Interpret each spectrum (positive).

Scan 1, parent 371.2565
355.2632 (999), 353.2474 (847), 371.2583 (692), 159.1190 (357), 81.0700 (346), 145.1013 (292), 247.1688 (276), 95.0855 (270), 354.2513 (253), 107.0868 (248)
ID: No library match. No confident formula. Mass differences fit H2O to 353.2474. Fragments with one fitting formula: 145.1013 C11H13+, 95.0855 C7H11+, 81.0700 C6H9+. Observed at 195 s.

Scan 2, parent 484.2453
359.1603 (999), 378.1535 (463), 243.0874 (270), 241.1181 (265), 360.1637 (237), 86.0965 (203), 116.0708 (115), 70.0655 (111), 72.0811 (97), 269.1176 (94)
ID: Tentative composition C26H39NNaO4S+. May be an in-source fragment. Much of the strong signal is not assigned to this ion. Observed at 196 s.

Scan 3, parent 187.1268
88.0216 (999, C3H6NS+ (C6H13N lost)), 187.1293 (439), 123.1184 (326), 126.0553 (285), 83.0857 (262, C6H11+), 81.0707 (184, C6H9+), 163.1169 (138), 84.0452 (134), 55.9353 (130), 163.9416 (67)
ID: Tentative composition C9H19N2S+. This spectrum alone may not be enough to confirm it. (p = 0.80). Observed at 195 s.
Candidates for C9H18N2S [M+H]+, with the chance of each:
  3-cyclohexyl-1,1-dimethylthiourea, CN(C)C(=S)NC1CCCCC1: 0.41
  something else: 0.59

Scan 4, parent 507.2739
507.2744 (999, C23H43N2O8S+ (precursor)), 126.0222 (606, C2H8NO3S+), 382.2589 (464, C21H36NO5+), 85.0285 (442, C4H5O2+), 221.1537 (322, C14H21O2+), 60.0812 (257, C3H10N+), 144.1021 (250, C7H14NO2+), 203.1434 (213, C14H19O+), 119.0857 (205, C9H11+), 175.1485 (182, C13H19+)
ID: C23H43N2O8S+; most likely C23H42N2O8S as [M+H]+. No structure assigned. (p = 0.77). Observed at 193 s.
Candidates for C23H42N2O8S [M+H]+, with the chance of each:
  C[N+](C)(C)CC(CC(=O)[O-])OC(=O)CCCCCCCC=CCCCC(=O)NCCS(=O)(=O)O (in silico): 0.11
  something else: 0.89

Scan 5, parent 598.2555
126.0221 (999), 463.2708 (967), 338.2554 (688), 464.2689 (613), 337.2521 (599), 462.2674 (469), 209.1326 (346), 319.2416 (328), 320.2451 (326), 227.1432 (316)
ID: Tentative composition C26H46NO10S2+. What was isolated is the M+2 isotope of that ion. (p = 0.53). Observed at 196 s.

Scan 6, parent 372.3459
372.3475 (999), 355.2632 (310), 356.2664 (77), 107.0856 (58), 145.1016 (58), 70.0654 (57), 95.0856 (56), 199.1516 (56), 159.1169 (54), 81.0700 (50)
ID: Tentative composition C22H46NO3+. A better scan would help confirm this. Observed at 195 s.

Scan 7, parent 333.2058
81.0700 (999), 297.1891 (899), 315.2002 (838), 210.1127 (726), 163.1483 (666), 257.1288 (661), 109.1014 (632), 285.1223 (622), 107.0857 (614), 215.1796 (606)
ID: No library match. No confident formula. Fragments with one fitting formula: 163.1483 C12H19+, 109.1014 C8H13+, 107.0857 C8H11+, 81.0700 C6H9+. Observed at 192 s.

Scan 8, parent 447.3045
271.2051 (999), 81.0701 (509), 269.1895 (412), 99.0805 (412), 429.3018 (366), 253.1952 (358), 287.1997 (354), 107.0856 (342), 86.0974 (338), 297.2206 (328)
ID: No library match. No confident formula. Fragments with one fitting formula: 107.0856 C8H11+, 86.0974 C5H12N+, 81.0701 C6H9+. Observed at 193 s.

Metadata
Organism or sample type: Mus musculus
MS platform: Q-Exactive
Preparation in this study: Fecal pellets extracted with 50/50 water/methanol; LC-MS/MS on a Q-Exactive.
Run details: extract: 50/50 water/methanol; material: feces; genotype: LDLR knockout; setting: On counter; medium: high-fat diet; time: collection 7; treatment: room air control; dose: 4 weeks; latitude and longitude as deposited: 32.84 N, 117.26 W; cage: 12
Project: Mouse Fecal Metabolites
Keywords: Mouse, Fecal, Feces
